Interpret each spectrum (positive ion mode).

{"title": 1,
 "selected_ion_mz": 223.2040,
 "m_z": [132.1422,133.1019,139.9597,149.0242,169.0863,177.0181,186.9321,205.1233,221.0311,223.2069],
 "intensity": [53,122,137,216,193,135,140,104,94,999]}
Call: Best ion formula, uncertain: C15H27O+. This scan alone may not settle the call. Some main peaks are unassigned, so the spectrum may be mixed. Elutes at 46 s.

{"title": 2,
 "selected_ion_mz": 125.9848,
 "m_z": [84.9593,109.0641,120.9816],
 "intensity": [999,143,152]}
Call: Likely inorganic or metal-containing ion. Elutes at 53 s.

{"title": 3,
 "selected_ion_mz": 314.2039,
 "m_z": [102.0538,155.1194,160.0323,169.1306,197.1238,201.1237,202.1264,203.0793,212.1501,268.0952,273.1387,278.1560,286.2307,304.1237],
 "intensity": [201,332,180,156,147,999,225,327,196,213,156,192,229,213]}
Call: Best ion formula, uncertain: C15H28N3O4+. The call may need more than this one scan. Elutes at 154 s.

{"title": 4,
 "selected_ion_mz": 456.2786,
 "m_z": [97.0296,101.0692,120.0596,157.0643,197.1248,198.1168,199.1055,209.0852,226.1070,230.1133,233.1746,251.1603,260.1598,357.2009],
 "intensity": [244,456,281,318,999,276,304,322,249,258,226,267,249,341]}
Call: Low-mass fragments fit 101.0692 C4H9N2O+, 97.0296 C5H5O2+. Elutes at 156 s.

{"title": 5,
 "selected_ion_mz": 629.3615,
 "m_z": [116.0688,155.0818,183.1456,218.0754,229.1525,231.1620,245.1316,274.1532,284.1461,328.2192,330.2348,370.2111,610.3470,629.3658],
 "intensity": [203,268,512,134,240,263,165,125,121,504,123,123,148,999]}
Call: Low-mass fragments fit 116.0688 C5H10NO2+. Elutes at 205 s.

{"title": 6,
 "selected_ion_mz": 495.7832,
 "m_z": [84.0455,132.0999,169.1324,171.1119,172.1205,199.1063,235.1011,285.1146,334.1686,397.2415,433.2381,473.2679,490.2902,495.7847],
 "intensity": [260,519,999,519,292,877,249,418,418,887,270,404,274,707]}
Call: Low-mass fragments fit 84.0455 C4H6NO+. Often a marker: 84.0455 (glutamate or glutamine fragment); isomers are possible. Elutes at 231 s.

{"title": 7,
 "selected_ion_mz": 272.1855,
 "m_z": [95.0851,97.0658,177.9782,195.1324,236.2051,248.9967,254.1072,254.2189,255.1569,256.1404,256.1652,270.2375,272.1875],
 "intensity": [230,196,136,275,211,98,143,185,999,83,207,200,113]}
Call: Best ion formula, uncertain: C14H26NO4+. This ion alone may not settle the call. Elutes at 271 s.
Peak assignments: 272.1875 precursor | 255.1569 C14H23O4+ (loss of NH3) | 97.0658 C6H9O+ | 95.0851 C7H11+

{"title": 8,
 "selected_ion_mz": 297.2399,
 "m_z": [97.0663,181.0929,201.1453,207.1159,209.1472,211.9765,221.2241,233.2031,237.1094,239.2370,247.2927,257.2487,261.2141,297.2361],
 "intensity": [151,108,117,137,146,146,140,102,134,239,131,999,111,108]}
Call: Ranked ion formulas (unconfirmed): C18H33O3+, score 0.11. Elutes at 317 s.

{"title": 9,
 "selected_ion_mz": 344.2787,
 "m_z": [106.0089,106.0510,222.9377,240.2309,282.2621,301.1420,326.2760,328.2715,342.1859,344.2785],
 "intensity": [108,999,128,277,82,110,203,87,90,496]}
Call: Best ion formula, uncertain: C19H38NO4+. Elutes at 390 s.
Peak assignments: 344.2785 precursor | 240.2309 C15H30NO+ | 106.0510 C3H8NO3+

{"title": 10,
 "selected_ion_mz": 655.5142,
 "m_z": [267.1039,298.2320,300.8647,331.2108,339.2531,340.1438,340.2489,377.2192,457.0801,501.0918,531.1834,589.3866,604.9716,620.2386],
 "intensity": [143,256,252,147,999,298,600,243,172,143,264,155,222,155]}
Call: Best ion formula, uncertain: C36H72NaO8+. This scan alone may not settle the call. Some main peaks are unassigned, so the spectrum may be mixed. Elutes at 403 s.

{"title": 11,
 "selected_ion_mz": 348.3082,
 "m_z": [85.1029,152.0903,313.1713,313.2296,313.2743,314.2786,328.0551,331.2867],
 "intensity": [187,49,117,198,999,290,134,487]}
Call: A weak lead: MG 16:0, C19H38O4, [M+NH4]+. Elutes at 433 s.
Peak assignments: 331.2867 C19H39O4+ (loss of NH3) | 313.2743 C19H37O3+ (loss of H2O + NH3) | 152.0903 C5H14NO4+

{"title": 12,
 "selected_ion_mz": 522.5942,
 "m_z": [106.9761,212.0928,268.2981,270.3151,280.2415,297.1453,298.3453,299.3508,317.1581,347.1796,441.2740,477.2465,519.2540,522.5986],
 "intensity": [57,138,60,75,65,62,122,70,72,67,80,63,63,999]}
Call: Best ion formula, uncertain: C36H76N+. This scan alone may not settle the call. Elutes at 459 s.

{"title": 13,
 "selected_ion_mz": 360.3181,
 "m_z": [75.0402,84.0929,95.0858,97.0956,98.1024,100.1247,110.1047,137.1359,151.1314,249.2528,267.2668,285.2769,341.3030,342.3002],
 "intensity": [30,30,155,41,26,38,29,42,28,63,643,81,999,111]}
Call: A weak lead: MG 18:0, C21H42O4, [M+H]+. What was isolated is the M+1 isotope of that ion. Elutes at 470 s.

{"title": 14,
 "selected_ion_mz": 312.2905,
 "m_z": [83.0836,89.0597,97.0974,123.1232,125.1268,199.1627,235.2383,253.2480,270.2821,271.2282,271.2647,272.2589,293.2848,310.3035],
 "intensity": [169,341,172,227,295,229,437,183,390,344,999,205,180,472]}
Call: Best ion formula, uncertain: C19H38NO2+. Some main peaks are unassigned, so the spectrum may be mixed. Elutes at 471 s.

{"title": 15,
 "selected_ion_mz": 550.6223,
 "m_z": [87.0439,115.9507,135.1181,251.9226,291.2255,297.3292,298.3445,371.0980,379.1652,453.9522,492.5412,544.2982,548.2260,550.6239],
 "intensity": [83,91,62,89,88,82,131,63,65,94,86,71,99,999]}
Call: Low-mass fragments fit 135.1181 C10H15+, 87.0439 C4H7O2+. Elutes at 478 s.

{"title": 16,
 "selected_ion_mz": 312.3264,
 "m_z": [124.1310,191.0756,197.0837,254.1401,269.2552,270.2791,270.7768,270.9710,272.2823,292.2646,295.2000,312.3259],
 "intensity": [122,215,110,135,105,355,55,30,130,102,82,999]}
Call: Best ion formula, uncertain: C20H42NO+. This scan alone may not settle the call. Elutes at 542 s.

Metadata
Source: Staphylococcus aureus
MS platform: maXis
Material: bacterial isolate extract
Clinical group: atopic dermatitis
Extract: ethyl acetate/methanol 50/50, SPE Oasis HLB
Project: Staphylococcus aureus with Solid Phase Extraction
